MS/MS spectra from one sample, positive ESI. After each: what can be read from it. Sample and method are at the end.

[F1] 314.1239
296.1139(100)[C14H18NO6+ (H2O lost)] 278.1036(53) 250.1085(46)[C13H16NO4+ (CH2O2 + H2O lost)] 268.1190(43)[C13H18NO5+ (CH2O2 lost)] 296.1507(41) 89.0599(32)[C4H9O2+] 208.0966(30)[C11H14NO3+] 314.1238(29)[C14H20NO7+ (precursor)] 103.0391(28)[C4H7O3+] 87.0442(26)[C4H7O2+] 254.1388(26) 251.0906(25) 279.0863(24)[C14H15O6+ (H2O + NH3 lost)] 296.1868(24) 254.1012(24) 222.1116(23) 236.0922(23)[C12H14NO4+ (C2H6O3 lost)] 297.1533(22) 205.0869(22)[C12H13O3+] 297.0960(21) 233.0808(19)[C13H13O4+ (CH7NO3 lost)] 279.1210(19) 226.1076(18)[C11H16NO4+ (C3H4O3 lost)] 233.1176(18) 204.1011(17) 214.1444(17)[C11H20NO3+ (C3O4 lost)] 161.0960(16)[C11H13O+] 278.1397(16)
Assignment: Likely formula C14H19NO7 ([M+H]+, ion C14H20NO7+). Estimated probability 0.83. tR 188 s.

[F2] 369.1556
351.1507(100) 351.1098(84) 305.1035(75) 333.1352(73) 287.1283(70)[C17H19O4+ (CH6O4 lost)] 305.1404(64) 259.0973(60)[C15H15O4+] 333.0983(58) 231.1016(56)[C14H15O3+] 287.0922(56)[C16H15O5+ (C2H10O3 lost)] 323.1150(50) 277.1085(50) 215.1064(50)[C14H15O2+] 189.0909(49)[C12H13O2+] 217.0857(49)[C13H13O3+] 203.1068(49)[C13H15O2+] 315.1237(49)[C18H19O5+ (3 H2O lost)] 201.0912(48)[C13H13O2+] 259.1333(46)[C16H19O3+] 173.0964(46)[C12H13O+] 245.1168(44)[C15H17O3+] 352.1412(41) 213.0918(41) 241.1228(41)[C16H17O2+] 159.0807(41)[C11H11O+] 245.0801(41) 187.1118(40)[C13H15O+] 109.0649(39)[C7H9O+]
Assignment: Likely formula C18H24O8 ([M+H]+, ion C18H25O8+). Estimated probability 0.86. tR 223 s.

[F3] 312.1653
117.0547(100)[C5H9O3+] 294.1350(10) 87.0442(5)[C4H7O2+] 103.0754(5)[C5H11O2+] 277.1074(4) 295.1125(4) 101.0598(4)[C5H9O2+] 161.0810(4)[C7H13O4+] 294.1721(4) 276.1247(4) 96.0808(4) 280.1187(3) 248.1297(3)
Assignment: Tentatively COC(=O)COCCOCCOCCOCC(=O)OC or a related isomer (C12H22O8, [M+NH4]+). Estimated probability 0.50. tR 270 s.
Chance of each structure for C12H22O8 [M+NH4]+: COC(=O)COCCOCCOCCOCC(=O)OC 0.16; O=C(O)CCOCCOCCOCCOCCC(=O)O 0.06; not listed 0.78

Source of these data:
Source given for the study: environmental samples
Acquired on: Q Exactive
Material: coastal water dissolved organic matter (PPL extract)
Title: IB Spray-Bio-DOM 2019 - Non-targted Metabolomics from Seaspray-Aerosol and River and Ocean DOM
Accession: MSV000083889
